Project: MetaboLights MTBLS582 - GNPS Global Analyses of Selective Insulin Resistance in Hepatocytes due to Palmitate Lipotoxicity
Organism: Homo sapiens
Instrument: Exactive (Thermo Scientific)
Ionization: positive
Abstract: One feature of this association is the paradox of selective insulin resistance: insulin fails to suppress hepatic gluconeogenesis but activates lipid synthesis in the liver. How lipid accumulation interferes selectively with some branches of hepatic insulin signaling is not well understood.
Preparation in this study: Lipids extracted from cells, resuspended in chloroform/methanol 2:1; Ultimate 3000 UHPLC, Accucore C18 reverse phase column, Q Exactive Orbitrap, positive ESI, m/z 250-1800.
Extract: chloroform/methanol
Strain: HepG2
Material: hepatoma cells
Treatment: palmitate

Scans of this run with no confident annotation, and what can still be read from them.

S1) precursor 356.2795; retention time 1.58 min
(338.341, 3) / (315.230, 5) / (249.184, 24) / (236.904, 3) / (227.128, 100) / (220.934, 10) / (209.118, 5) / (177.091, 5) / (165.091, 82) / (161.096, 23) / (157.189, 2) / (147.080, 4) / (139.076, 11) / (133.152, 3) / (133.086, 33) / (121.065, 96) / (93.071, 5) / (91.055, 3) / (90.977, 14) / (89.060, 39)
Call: The ion is C20H38NO4+. (p = 1.00).
Fragment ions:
93.071 C7H9+
121.065 C8H9O+
139.076 C8H11O2+
161.096 C11H13O+
165.091 C10H13O2+
177.091 C11H13O2+

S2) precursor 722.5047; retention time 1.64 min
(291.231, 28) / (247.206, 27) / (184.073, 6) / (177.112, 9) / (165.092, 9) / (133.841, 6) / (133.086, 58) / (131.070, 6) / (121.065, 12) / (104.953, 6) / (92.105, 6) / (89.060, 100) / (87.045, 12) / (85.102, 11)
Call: [M+NH4]+ of C37H68O12; a weak lead is CCCCCCCCCc1ccc(OCCOCCOCCOCCOCCOCCOCCOCCOCCOCCOCCO)cc1 or something close to it. (p = 0.52).
Fragment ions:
85.102 C6H13+
87.045 C4H7O2+
89.060 C4H9O2+
121.065 C8H9O+
131.070 C6H11O3+
133.086 C6H13O3+
165.092 C10H13O2+
177.112 C8H17O4+
Structure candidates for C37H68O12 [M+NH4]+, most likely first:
CCCCCCCCCc1ccc(OCCOCCOCCOCCOCCOCCOCCOCCOCCOCCOCCO)cc1, p=37%
CCCCCCC(C)(C)c1ccc(OCCOCCOCCOCCOCCOCCOCCOCCOCCOCCOCCO)cc1, p=11%
CCC(C)CCC(CC)c1ccc(OCCOCCOCCOCCOCCOCCOCCOCCOCCOCCOCCO)cc1, p=6%
other, p=46%

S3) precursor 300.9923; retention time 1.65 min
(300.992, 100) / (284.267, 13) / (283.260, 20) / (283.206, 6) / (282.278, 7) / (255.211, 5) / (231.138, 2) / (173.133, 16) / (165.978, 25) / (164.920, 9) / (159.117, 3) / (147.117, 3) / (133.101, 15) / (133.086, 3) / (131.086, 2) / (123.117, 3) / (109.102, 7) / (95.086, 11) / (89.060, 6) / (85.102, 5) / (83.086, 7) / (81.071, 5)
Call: Best ion formula, uncertain: C14H9N2S3+. This spectrum alone may not be enough to confirm it.

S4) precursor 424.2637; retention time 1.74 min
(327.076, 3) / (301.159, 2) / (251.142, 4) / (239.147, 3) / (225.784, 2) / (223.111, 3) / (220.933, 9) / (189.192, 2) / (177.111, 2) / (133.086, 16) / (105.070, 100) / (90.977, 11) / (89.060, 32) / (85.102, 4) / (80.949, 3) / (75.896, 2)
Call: By mass alone: 105.070 C8H9+, 89.060 C4H9O2+. No confident formula. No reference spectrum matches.

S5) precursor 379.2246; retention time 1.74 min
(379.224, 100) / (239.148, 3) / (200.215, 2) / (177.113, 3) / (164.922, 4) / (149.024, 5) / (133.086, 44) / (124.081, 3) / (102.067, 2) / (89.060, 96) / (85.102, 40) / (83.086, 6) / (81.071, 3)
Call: Ranked ion formulas (unconfirmed): C18H36O6P+ (78% of fragment height). If right, neutral C18H35O6P, [M+H]+. Under C18H36O6P+: assigned ions: 149.024 C8H5O3+, 133.086 C6H13O3+, 89.060 C4H9O2+, 85.102 C6H13+, 83.086 C6H11+. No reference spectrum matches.

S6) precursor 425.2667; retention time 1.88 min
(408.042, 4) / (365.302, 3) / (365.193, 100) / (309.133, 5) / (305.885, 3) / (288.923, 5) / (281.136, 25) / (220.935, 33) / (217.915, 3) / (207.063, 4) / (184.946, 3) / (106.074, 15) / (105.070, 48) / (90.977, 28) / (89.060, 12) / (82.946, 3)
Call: By mass alone: 105.070 C8H9+, 89.060 C4H9O2+. No confident formula. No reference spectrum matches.

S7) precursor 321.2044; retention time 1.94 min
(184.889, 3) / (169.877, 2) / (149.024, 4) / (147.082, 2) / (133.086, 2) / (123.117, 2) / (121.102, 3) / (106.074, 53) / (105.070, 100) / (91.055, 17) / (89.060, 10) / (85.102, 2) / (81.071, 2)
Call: By mass alone: 105.070 C8H9+, 91.055 C7H7+, 89.060 C4H9O2+. No confident formula. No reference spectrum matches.

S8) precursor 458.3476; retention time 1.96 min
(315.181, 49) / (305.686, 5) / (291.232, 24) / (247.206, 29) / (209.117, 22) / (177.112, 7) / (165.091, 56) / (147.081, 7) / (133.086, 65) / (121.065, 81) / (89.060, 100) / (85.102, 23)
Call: [M+NH4]+ of C25H44O6; a weak lead is CCCCCCCCCc1ccc(OCCOCCOCCOCCOCCO)cc1 or something close to it. (p = 0.51).
Fragment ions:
85.102 C6H13+
121.065 C8H9O+
147.081 C10H11O+
165.091 C10H13O2+
209.117 C12H17O3+
247.206 C17H27O+
315.181 C16H27O6+
Structure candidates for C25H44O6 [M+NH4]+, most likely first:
CCCCCCC(C)(C)c1ccc(OCCOCCOCCOCCOCCO)cc1, p=28%
CCCCCCCCCc1ccc(OCCOCCOCCOCCOCCO)cc1, p=14%
other, p=58%

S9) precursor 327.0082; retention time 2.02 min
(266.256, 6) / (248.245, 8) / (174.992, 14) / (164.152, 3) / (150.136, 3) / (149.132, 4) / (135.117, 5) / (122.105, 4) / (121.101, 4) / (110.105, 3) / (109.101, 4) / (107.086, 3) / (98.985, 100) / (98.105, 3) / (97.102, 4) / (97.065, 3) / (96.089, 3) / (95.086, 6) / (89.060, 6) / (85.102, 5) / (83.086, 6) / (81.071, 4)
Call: Likely formula C9H18Cl3O4P ([M+H]+, ion C9H19Cl3O4P+).

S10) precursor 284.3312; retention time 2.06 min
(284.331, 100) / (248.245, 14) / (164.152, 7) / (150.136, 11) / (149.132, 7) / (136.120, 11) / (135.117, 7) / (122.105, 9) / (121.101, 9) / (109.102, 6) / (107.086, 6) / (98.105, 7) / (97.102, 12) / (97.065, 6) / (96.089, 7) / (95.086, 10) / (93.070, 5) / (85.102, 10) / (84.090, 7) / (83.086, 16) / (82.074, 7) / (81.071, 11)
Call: By mass alone: 85.102 C6H13+, 83.086 C6H11+, 81.071 C6H9+. No confident formula. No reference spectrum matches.

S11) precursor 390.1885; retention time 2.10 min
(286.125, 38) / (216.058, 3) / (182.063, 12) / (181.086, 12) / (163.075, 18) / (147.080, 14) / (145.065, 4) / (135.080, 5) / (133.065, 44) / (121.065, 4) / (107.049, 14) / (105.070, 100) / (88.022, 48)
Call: By mass alone: 107.049 C7H7O+, 105.070 C8H9+. No confident formula. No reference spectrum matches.

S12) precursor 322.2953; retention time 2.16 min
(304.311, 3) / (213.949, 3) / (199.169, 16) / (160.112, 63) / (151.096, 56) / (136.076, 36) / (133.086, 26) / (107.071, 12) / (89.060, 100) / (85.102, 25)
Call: [M+NH4]+ of C17H36O4; a weak lead is 2-[2-(2-undecoxyethoxy)ethoxy]ethanol, CCCCCCCCCCCOCCOCCOCCO or something close to it. (p = 0.64).
Fragment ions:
85.102 C6H13+
107.071 C4H11O3+
151.096 C6H15O4+
Structure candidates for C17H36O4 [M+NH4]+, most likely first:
2-[2-(2-undecoxyethoxy)ethoxy]ethanol, CCCCCCCCCCCOCCOCCOCCO, p=64%
2-[2-[2-(9-methyldecoxy)ethoxy]ethoxy]ethanol, CC(C)CCCCCCCCOCCOCCOCCO, p=7%
other, p=29%

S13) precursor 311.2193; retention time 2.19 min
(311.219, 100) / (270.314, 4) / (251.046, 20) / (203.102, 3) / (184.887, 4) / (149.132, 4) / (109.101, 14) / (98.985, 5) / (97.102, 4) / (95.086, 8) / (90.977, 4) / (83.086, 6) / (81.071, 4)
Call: By mass alone: 109.101 C8H13+, 97.102 C7H13+, 95.086 C7H11+, 83.086 C6H11+, 81.071 C6H9+. No confident formula. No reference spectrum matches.

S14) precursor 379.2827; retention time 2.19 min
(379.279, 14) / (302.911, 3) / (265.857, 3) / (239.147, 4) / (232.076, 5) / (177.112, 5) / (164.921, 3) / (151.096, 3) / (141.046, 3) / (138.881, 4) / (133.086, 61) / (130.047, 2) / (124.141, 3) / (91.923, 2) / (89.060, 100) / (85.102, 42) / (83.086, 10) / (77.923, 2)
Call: By mass alone: 89.060 C4H9O2+, 85.102 C6H13+, 83.086 C6H11+. No confident formula. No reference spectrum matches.

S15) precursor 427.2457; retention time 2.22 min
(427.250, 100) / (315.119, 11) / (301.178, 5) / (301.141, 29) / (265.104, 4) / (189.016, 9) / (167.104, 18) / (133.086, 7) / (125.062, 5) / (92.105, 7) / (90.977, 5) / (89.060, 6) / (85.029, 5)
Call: The ion is C24H36NaO5+. This scan alone may not settle the call.
